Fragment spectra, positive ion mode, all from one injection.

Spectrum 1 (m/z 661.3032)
> 70.0655 54 [C4H8N+]
> 72.0811 86 [C4H10N+]
> 84.0446 19 [C4H6NO+]
> 86.0965 100 [C5H12N+]
> 101.0710 21 [C4H9N2O+]
> 132.1017 20 [C6H14NO2+]
> 173.1284 60 [C8H17N2O2+]
> 201.1233 55
> 215.1390 27
> 228.1343 24
> 398.2057 19
> 455.2259 22
> 497.2357 21
> 661.3055 68 [C30H46N4NaO11+ (precursor)]
Annotation: Ion C30H46N4NaO11+, likely [M+Na]+ of C30H46N4O11; structure open. A better scan would help confirm this. (p = 0.85). RT 148 s.
Chance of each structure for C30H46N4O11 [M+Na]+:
CC(C)CC(NC(=O)C(NCC(=O)C(O)C(O)C(O)CO)C(C)O)C(=O)NC(Cc1ccccc1)C(=O)N1CCCC1C(=O)O (in silico) 8%
CC(C)CC(NC(=O)C1CCCN1C(=O)C(NCC(=O)C(O)C(O)C(O)CO)C(C)O)C(=O)NC(Cc1ccccc1)C(=O)O (in silico) 6%
none of these 86%

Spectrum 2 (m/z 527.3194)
> 70.0655 77 [C4H8N+]
> 86.0965 66 [C5H12N+]
> 101.0710 13 [C4H9N2O+]
> 127.0866 83 [C6H11N2O+]
> 155.0815 100 [C7H11N2O2+]
> 183.1494 12 [C10H19N2O+]
> 197.1285 16 [C10H17N2O2+]
> 215.1394 12 [C10H19N2O3+]
> 240.1704 12 [C12H22N3O2+]
> 242.1498 51 [C11H20N3O3+]
> 243.1332 30 [C11H19N2O4+]
> 260.1603 22 [C11H22N3O4+]
> 268.1653 17 [C13H22N3O3+]
> 396.2243 14 [C18H30N5O5+ (loss of C6H13NO2)]
Annotation: Ion C24H43N6O7+, likely [M+H]+ of C24H42N6O7; structure open. Class: Polypeptides. (p = 0.86). RT 149 s.

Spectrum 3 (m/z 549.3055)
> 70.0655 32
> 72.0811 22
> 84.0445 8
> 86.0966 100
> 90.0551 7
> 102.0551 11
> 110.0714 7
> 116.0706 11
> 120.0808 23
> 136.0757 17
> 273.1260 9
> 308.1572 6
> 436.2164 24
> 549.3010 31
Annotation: Low-mass fragments fit 116.0706 C5H10NO2+, 102.0551 C4H8NO2+, 90.0551 C3H8NO2+, 86.0966 C5H12N+, 84.0445 C4H6NO+, 72.0811 C4H10N+, 70.0655 C4H8N+. Commonly read as 86.0966 (leucine or isoleucine immonium), 70.0655 (proline immonium), though other structures fit. No formula scored well. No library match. RT 149 s.

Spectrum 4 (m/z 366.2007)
> 60.0449 7 [C2H6NO+]
> 70.0654 10 [C4H8N+]
> 72.0810 9 [C4H10N+]
> 86.0965 50 [C5H12N+]
> 87.0554 8 [C3H7N2O+]
> 110.0713 7 [C5H8N3+]
> 120.0807 31
> 128.1067 4 [C7H14NO+]
> 166.0863 13 [C9H12NO2+]
> 173.1285 100 [C8H17N2O2+ (loss of C10H11NO3)]
> 174.1320 9
> 201.1232 23 [C9H17N2O3+ (loss of C9H11NO2)]
> 207.1127 10 [C11H15N2O2+ (loss of C7H13NO3)]
> 253.1525 5
Annotation: [M+H]+ of C18H27N3O5; a weak lead is Ser-Leu-Phe, CC(C)CC(NC(=O)C(N)CO)C(=O)NC(Cc1ccccc1)C(=O)O or something close to it. Class: Polypeptides. (p = 0.52). RT 150 s.
Chance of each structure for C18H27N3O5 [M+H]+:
Ser-Ile-Phe, CCC(C)C(NC(=O)C(N)CO)C(=O)NC(Cc1ccccc1)C(=O)O 23%
Ser-Leu-Phe, CC(C)CC(NC(=O)C(N)CO)C(=O)NC(Cc1ccccc1)C(=O)O 13%
none of these 64%

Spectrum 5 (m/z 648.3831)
> 69.0338 11 [C4H5O+]
> 70.0655 27
> 72.0811 16
> 86.0965 33
> 87.0442 33 [C4H7O2+]
> 89.0598 100 [C4H9O2+]
> 99.0441 30 [C5H7O2+]
> 110.0713 10
> 111.0440 18 [C6H7O2+]
> 116.0704 7
> 120.0807 14
> 133.0859 58 [C6H13O3+]
> 155.0703 19 [C8H11O3+]
> 177.1124 13 [C8H17O4+]
Annotation: Best ion formula, uncertain: C28H58NO15+. (p = 0.88). RT 150 s.

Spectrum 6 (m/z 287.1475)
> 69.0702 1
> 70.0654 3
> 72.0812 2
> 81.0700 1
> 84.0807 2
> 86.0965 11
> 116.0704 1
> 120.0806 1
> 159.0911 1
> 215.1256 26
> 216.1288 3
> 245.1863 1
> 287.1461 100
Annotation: Low-mass fragments fit 116.0704 C5H10NO2+, 86.0965 C5H12N+, 84.0807 C5H10N+, 72.0812 C4H10N+, 70.0654 C4H8N+. Commonly read as 86.0965 (leucine or isoleucine immonium), though other structures fit. No formula scored well. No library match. RT 151 s.

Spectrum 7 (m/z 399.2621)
> 70.0654 37 [C4H8N+]
> 72.0811 7 [C4H10N+]
> 86.0965 100 [C5H12N+]
> 87.0998 5
> 116.0706 47 [C5H10NO2+]
> 120.0807 3
> 143.1179 41 [C7H15N2O+]
> 171.1129 29 [C8H15N2O2+]
> 187.1077 3
> 229.1547 38 [C11H21N2O3+ (loss of C8H14N2O2)]
> 230.1580 5
> 239.1754 5 [C13H23N2O2+ (loss of C6H12N2O3)]
> 284.1961 9 [C14H26N3O3+ (loss of C5H9NO2)]
> 285.1221 3
Annotation: [M+H]+ of C19H34N4O5; a weak lead is Ile-Gly-Leu-Pro, CCC(C)C(N)C(=O)NCC(=O)NC(CC(C)C)C(=O)N1CCCC1C(=O)O or something close to it. (p = 0.52). RT 151 s.

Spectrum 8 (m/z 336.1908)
> 70.0654 20 [C4H8N+]
> 72.0811 15 [C4H10N+]
> 84.0809 6 [C5H10N+]
> 86.0965 74 [C5H12N+]
> 116.0706 7 [C5H10NO2+]
> 120.0808 77
> 121.0842 6
> 132.1024 4 [C6H14NO2+]
> 143.1179 100 [C7H15N2O+ (loss of C10H11NO3)]
> 144.1215 8
> 166.0863 37 [C9H12NO2+ (loss of C8H14N2O2)]
> 171.1128 19 [C8H15N2O2+ (loss of C9H11NO2)]
> 177.1021 15 [C10H13N2O+ (loss of C7H13NO3)]
> 205.0974 5 [C11H13N2O2+ (loss of C6H13NO2)]
Annotation: [M+H]+ of C17H25N3O4; a weak lead is Gly-Leu-Phe, CC(C)CC(NC(=O)CN)C(=O)NC(Cc1ccccc1)C(=O)O or something close to it. (p = 0.52). RT 151 s.
Chance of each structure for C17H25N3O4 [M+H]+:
Gly-Leu-Phe, CC(C)CC(NC(=O)CN)C(=O)NC(Cc1ccccc1)C(=O)O 29%
Gly-Phe-Leu, CC(C)CC(NC(=O)C(Cc1ccccc1)NC(=O)CN)C(=O)O 5%
Gly-Phe-Ile, CCC(C)C(NC(=O)C(Cc1ccccc1)NC(=O)CN)C(=O)O 5%
Gly-Ile-Phe, CCC(C)C(NC(=O)CN)C(=O)NC(Cc1ccccc1)C(=O)O 5%
none of these 56%

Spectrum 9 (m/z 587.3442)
> 70.0655 35 [C4H8N+]
> 72.0810 23 [C4H10N+]
> 84.0445 6 [C4H6NO+]
> 86.0965 100 [C5H12N+]
> 116.0707 8 [C5H10NO2+]
> 120.0806 7
> 136.0756 9 [C8H10NO+]
> 173.0557 30
> 199.0712 7
> 199.1804 7 [C11H23N2O+]
> 216.0978 7 [C8H14N3O4+]
> 227.1756 7 [C12H23N2O2+]
> 244.0928 54 [C9H14N3O5+]
> 357.1770 17 [C15H25N4O6+]
Annotation: Ion C26H47N6O9+, likely [M+H]+ of C26H46N6O9; structure open. Class: Carboxylic acids and derivatives. A better scan would help confirm this. (p = 0.92). RT 151 s.

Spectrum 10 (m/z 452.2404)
> 70.0654 42 [C4H8N+]
> 72.0811 30 [C4H10N+]
> 84.0809 11 [C5H10N+]
> 86.0965 100 [C5H12N+]
> 100.0757 37 [C5H10NO+]
> 110.0713 13 [C5H8N3+]
> 116.0707 21 [C5H10NO2+]
> 120.0808 42
> 129.1022 9 [C6H13N2O+]
> 132.1016 9 [C6H14NO2+]
> 136.0753 10 [C8H10NO+]
> 146.0812 94 [C6H12NO3+]
> 180.1017 18 [C10H14NO2+]
> 259.1651 45 [C12H23N2O4+ (loss of C10H11NO3)]
Annotation: Ion C22H34N3O7+, likely [M+H]+ of C22H33N3O7; structure open. Class: Carboxylic acids and derivatives. (p = 0.82). RT 152 s.

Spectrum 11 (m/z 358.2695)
> 69.0702 2
> 70.0655 5 [C4H8N+]
> 72.0811 4 [C4H10N+]
> 86.0965 100 [C5H12N+]
> 87.0998 5
> 116.0705 2
> 120.0808 3
> 132.1019 3
> 199.1804 41 [C11H23N2O+ (loss of C7H13NO3)]
> 200.1837 6
> 227.1756 15 [C12H23N2O2+ (loss of C6H13NO2)]
> 228.1787 2
> 245.1858 4 [C12H25N2O3+ (loss of C6H11NO)]
Annotation: Ion C18H36N3O4+, likely [M+H]+ of C18H35N3O4; structure open. (p = 0.99). RT 152 s.
Chance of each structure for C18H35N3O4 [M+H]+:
Leu-leu-leu, CC(C)CC(N)C(=O)NC(CC(C)C)C(=O)NC(CC(C)C)C(=O)O 15%
Ile-Ile-Ile, CCC(C)C(N)C(=O)NC(C(=O)NC(C(=O)O)C(C)CC)C(C)CC 4%
none of these 81%

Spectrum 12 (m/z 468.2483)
> 70.0655 41 [C4H8N+]
> 72.0811 47 [C4H10N+]
> 86.0965 100 [C5H12N+]
> 110.0713 30 [C5H8N3+]
> 120.0807 34
> 136.0757 12 [C8H10NO+]
> 145.0283 13 [C9H5O2+]
> 147.0441 37 [C9H7O2+]
> 177.0546 65 [C10H9O3+]
> 204.1020 32 [C12H14NO2+]
> 234.1125 48 [C13H16NO3+]
> 292.2009 20 [C16H26N3O2+ (loss of C10H8O3)]
> 322.2126 32 [C17H28N3O3+ (loss of C9H6O2)]
> 468.2476 38 [C26H34N3O5+ (precursor)]
Annotation: [M+H]+ of C26H33N3O5; a weak lead is COc1cc(C=CC(=O)N(CCCCN)CCCNC(=O)C=Cc2ccc(O)cc2)ccc1O or something close to it. Class: Cinnamic acids and derivatives. (p = 0.52). RT 152 s.
Chance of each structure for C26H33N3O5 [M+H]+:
COc1cc(C=CC(=O)N(CCCCN)CCCNC(=O)C=Cc2ccc(O)cc2)ccc1O 8%
COc1cc(C=CC(=O)NCCCCNCCCNC(=O)C=Cc2ccc(O)cc2)ccc1O 7%
COc1cc(C=CC(=O)NCCCN(CCCCN)C(=O)C=Cc2ccc(O)cc2)ccc1O 6%
COc1cc(C=CC(=O)NCCCNCCCCNC(=O)C=Cc2ccc(O)cc2)ccc1O 6%
none of these 73%

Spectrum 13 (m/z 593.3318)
> 70.0654 36 [C4H8N+]
> 72.0810 61 [C4H10N+]
> 86.0965 100 [C5H12N+]
> 120.0807 45
> 129.1022 62 [C6H13N2O+]
> 136.0756 12 [C8H10NO+]
> 177.1021 50 [C10H13N2O+]
> 205.0972 49 [C11H13N2O2+]
> 233.1483 13 [C10H21N2O4+]
> 262.1182 52 [C13H16N3O3+]
> 315.1816 11
> 333.1915 38 [C17H25N4O3+]
> 361.1869 31 [C18H25N4O4+]
> 446.2766 10
Annotation: Best ion formula, uncertain: C33H45N4O6+. This spectrum alone may not be enough to confirm it. (p = 0.62). RT 153 s.

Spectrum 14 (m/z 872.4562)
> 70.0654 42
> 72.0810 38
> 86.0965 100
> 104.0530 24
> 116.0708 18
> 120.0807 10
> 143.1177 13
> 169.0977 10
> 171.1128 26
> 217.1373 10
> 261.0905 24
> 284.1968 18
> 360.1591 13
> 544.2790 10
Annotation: Low-mass fragments fit 116.0708 C5H10NO2+, 86.0965 C5H12N+, 72.0810 C4H10N+, 70.0654 C4H8N+. Commonly read as 86.0965 (leucine or isoleucine immonium), 70.0654 (proline immonium), though other structures fit. No formula scored well. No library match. RT 153 s.

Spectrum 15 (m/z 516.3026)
> 70.0654 10 [C4H8N+]
> 72.0811 100 [C4H10N+]
> 86.0965 66 [C5H12N+]
> 129.1022 13 [C6H13N2O+]
> 132.1018 9 [C6H14NO2+]
> 143.1179 8 [C7H15N2O+]
> 157.0973 8 [C7H13N2O2+]
> 171.1128 30 [C8H15N2O2+]
> 201.1232 12 [C9H17N2O3+]
> 215.1027 10 [C9H15N2O4+]
> 225.1598 10 [C12H21N2O2+]
> 247.1286 23 [C10H19N2O5+]
> 270.1810 9 [C13H24N3O3+]
> 385.2078 12 [C17H29N4O6+ (loss of C6H13NO2)]
Annotation: Ion C23H42N5O8+, likely [M+H]+ of C23H41N5O8; structure open. (p = 0.89). RT 154 s.

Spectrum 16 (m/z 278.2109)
> 58.0656 11 [C3H8N+]
> 70.0655 2
> 72.0811 1
> 86.0965 3 [C5H12N+ (loss of C12H16O2)]
> 91.0542 55 [C7H7+ (loss of C10H21NO2)]
> 92.0576 4
> 120.0808 2
> 149.0235 2
> 156.0112 1
> 186.1488 27 [C10H20NO2+ (loss of C7H8)]
> 187.1526 2
> 204.0440 3
> 245.1046 1
> 278.2110 100 [C17H28NO2+ (precursor)]
Annotation: Ion C17H28NO2+, likely [M]+ of C17H28NO2; structure open. Class: Benzene and substituted derivatives. (p = 0.89). RT 155 s.
Chance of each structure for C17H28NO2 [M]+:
C[N+](C)(CCCCCCCC(=O)O)Cc1ccccc1 (in silico) 24%
none of these 76%

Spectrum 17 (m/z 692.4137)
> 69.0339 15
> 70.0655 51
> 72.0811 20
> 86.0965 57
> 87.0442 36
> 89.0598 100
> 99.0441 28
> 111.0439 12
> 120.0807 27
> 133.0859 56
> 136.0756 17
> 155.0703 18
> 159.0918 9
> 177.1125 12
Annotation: Low-mass fragments fit 89.0598 C4H9O2+, 87.0442 C4H7O2+, 86.0965 C5H12N+, 72.0811 C4H10N+, 70.0655 C4H8N+. Commonly read as 89.0598 (polyethylene glycol unit), 86.0965 (leucine or isoleucine immonium), 70.0655 (proline immonium), though other structures fit. No formula scored well. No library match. RT 155 s.

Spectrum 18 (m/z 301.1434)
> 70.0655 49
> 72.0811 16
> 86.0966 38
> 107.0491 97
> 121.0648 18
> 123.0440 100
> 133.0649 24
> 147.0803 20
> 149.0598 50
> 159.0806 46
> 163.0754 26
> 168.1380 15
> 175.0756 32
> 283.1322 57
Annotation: Precursor loses H2O to 283.1322. Low-mass fragments fit 86.0966 C5H12N+, 72.0811 C4H10N+, 70.0655 C4H8N+. Commonly read as 86.0966 (leucine or isoleucine immonium), 70.0655 (proline immonium), though other structures fit. No formula scored well. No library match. RT 155 s.

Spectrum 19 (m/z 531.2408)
> 70.0655 36 [C4H8N+]
> 72.0811 26 [C4H10N+]
> 86.0965 100 [C5H12N+]
> 98.0599 9 [C5H8NO+]
> 115.0866 9 [C5H11N2O+]
> 120.0808 10
> 143.1180 9 [C7H15N2O+]
> 157.1085 24 [C6H13N4O+]
> 173.1283 7 [C8H17N2O2+]
> 201.1232 13 [C9H17N2O3+]
> 215.1391 7
> 296.1962 10
> 314.2068 7
> 531.2433 20 [C24H36N4NaO8+ (precursor)]
Annotation: Best ion formula, uncertain: C24H36N4NaO8+. Another ion of the same compound would help confirm this. (p = 0.90). RT 156 s.

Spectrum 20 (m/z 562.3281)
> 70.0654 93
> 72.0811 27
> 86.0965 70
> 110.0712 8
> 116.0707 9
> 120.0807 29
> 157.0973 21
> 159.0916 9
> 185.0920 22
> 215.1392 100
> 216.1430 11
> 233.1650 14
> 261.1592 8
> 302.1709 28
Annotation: Low-mass fragments fit 116.0707 C5H10NO2+, 86.0965 C5H12N+, 72.0811 C4H10N+, 70.0654 C4H8N+. Commonly read as 86.0965 (leucine or isoleucine immonium), 70.0654 (proline immonium), though other structures fit. No formula scored well. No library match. RT 157 s.

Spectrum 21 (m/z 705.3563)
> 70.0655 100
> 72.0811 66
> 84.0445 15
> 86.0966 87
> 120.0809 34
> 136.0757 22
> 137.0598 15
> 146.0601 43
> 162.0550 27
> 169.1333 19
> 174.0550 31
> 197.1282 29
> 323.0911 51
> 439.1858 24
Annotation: Low-mass fragments fit 86.0966 C5H12N+, 84.0445 C4H6NO+, 72.0811 C4H10N+, 70.0655 C4H8N+. Commonly read as 86.0966 (leucine or isoleucine immonium), 84.0445 (glutamate or glutamine fragment), 70.0655 (proline immonium), though other structures fit. No formula scored well. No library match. RT 157 s.

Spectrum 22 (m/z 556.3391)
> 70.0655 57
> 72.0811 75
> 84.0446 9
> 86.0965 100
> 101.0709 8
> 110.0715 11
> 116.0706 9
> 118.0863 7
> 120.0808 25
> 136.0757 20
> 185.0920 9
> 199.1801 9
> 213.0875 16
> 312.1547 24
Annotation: Low-mass fragments fit 118.0863 C5H12NO2+, 116.0706 C5H10NO2+, 101.0709 C4H9N2O+, 86.0965 C5H12N+, 84.0446 C4H6NO+, 72.0811 C4H10N+, 70.0655 C4H8N+. Commonly read as 86.0965 (leucine or isoleucine immonium), 70.0655 (proline immonium), though other structures fit. No formula scored well. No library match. RT 157 s.

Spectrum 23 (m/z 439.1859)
> 70.0655 64 [C4H8N+]
> 72.0811 100 [C4H10N+]
> 86.0965 83 [C5H12N+]
> 110.0713 15
> 120.0808 33
> 137.0598 30 [C8H9O2+]
> 201.0545 63 [C12H9O3+]
> 233.0921 30 [C12H13N2O3+]
> 256.0603 42 [C14H10NO4+ (loss of C10H17NO2)]
> 298.1068 18 [C17H16NO4+ (loss of C7H11NO2)]
> 323.0911 71 [C19H15O5+ (loss of C5H12N2O)]
> 422.1594 58 [C24H24NO6+ (loss of NH3)]
> 423.1644 17
> 439.1850 76 [C24H27N2O6+ (precursor)]
Annotation: Ion C24H27N2O6+, likely [M+H]+ of C24H26N2O6; structure open. A better scan would help confirm this. (p = 0.81). RT 158 s.

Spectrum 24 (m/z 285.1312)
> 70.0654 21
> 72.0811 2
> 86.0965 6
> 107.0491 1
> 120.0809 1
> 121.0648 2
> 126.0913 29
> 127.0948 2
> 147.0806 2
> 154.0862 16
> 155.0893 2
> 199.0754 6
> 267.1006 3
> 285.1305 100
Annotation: Low-mass fragments fit 86.0965 C5H12N+, 72.0811 C4H10N+, 70.0654 C4H8N+. Commonly read as 86.0965 (leucine or isoleucine immonium), 70.0654 (proline immonium), though other structures fit. No formula scored well. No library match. RT 158 s.

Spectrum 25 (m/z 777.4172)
> 70.0655 52 [C4H8N+]
> 72.0810 35 [C4H10N+]
> 84.0446 29 [C4H6NO+]
> 86.0965 80 [C5H12N+]
> 101.0711 34 [C4H9N2O+]
> 118.0862 26 [C5H12NO2+]
> 120.0808 100
> 129.0659 22 [C5H9N2O2+]
> 173.0923 27 [C7H13N2O3+]
> 191.1177 84 [C11H15N2O+]
> 201.0870 58
> 219.1131 83 [C12H15N2O2+]
> 290.1487 20 [C15H20N3O3+]
> 329.1461 28
Annotation: Ion C36H57N8O11+, likely [M+H]+ of C36H56N8O11; structure open. (p = 0.74). RT 158 s.

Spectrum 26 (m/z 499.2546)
> 70.0655 55 [C4H8N+]
> 72.0811 60 [C4H10N+]
> 86.0965 100 [C5H12N+]
> 116.0707 14 [C5H10NO2+]
> 120.0808 38
> 136.0757 19 [C8H10NO+]
> 177.0547 64 [C10H9O3+]
> 188.0682 16
> 234.1124 35 [C13H16NO3+]
> 322.2123 18 [C17H28N3O3+ (loss of C9H7NO3)]
> 358.1741 22 [C19H24N3O4+ (loss of C7H11NO2)]
> 402.2004 16 [C21H28N3O5+ (loss of C5H7NO)]
> 455.2263 25 [C24H31N4O5+ (loss of C2H4O)]
> 499.2534 90 [C26H35N4O6+ (precursor)]
Annotation: Best ion formula, uncertain: C26H35N4O6+. Another ion of the same compound would help confirm this. (p = 0.53). RT 158 s.

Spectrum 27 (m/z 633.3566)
> 70.0654 100 [C4H8N+]
> 72.0811 29 [C4H10N+]
> 84.0445 13 [C4H6NO+]
> 86.0965 95 [C5H12N+]
> 120.0808 20
> 136.0758 13 [C8H10NO+]
> 147.0441 31 [C9H7O2+]
> 159.0916 18 [C10H11N2+]
> 196.1445 16 [C10H18N3O+]
> 197.1284 20 [C10H17N2O2+]
> 214.1548 27 [C10H20N3O2+]
> 242.1497 26 [C11H20N3O3+]
> 279.1335 51
> 355.2338 24
Annotation: Best ion formula, uncertain: C31H49N6O8+. A better scan would help confirm this. (p = 0.70). RT 160 s.
Chance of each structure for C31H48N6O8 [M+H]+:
CC(C)C(NC(=O)C(NC(=O)C(NC(=O)C1CCCN1C(=O)C(Cc1ccc(O)cc1)NC(=O)CN)C(C)C)C(C)C)C(=O)O (in silico) 14%
none of these 86%

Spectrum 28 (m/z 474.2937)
> 70.0655 100
> 72.0811 18
> 84.0808 9
> 86.0965 70
> 87.0442 7 [C4H7O2+]
> 89.0597 38 [C4H9O2+]
> 116.0706 25
> 120.0808 19
> 133.0858 19 [C6H13O3+]
> 211.1080 15
> 215.1393 15
> 217.1362 12
> 229.1548 31
> 263.1393 8
Annotation: Best ion formula, uncertain: C20H44NO11+. A better scan would help confirm this. (p = 0.75). RT 161 s.

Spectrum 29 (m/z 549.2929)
> 70.0655 58 [C4H8N+]
> 72.0811 30 [C4H10N+]
> 86.0965 100 [C5H12N+]
> 100.0757 22 [C5H10NO+]
> 110.0713 11 [C5H8N3+]
> 116.0706 59 [C5H10NO2+]
> 120.0808 65
> 136.0757 9 [C8H10NO+]
> 146.0812 88 [C6H12NO3+]
> 159.0917 14 [C10H11N2+]
> 187.1079 11 [C8H15N2O3+]
> 259.1649 51 [C12H23N2O4+]
> 263.1389 50 [C14H19N2O3+]
> 287.1599 33 [C13H23N2O5+]
Annotation: Best ion formula, uncertain: C27H41N4O8+. (p = 0.72). RT 162 s.

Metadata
Organism or sample type: Mus musculus
MS platform: Q Exactive
Study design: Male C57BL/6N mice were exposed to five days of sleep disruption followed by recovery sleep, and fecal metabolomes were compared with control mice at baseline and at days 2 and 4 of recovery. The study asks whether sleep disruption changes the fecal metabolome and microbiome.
Sample: strain: C57BL/6N; material: feces; method: C18 UHPLC, Q Exactive, positive mode
Project: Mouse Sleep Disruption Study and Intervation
Keywords: Sleep Disruption
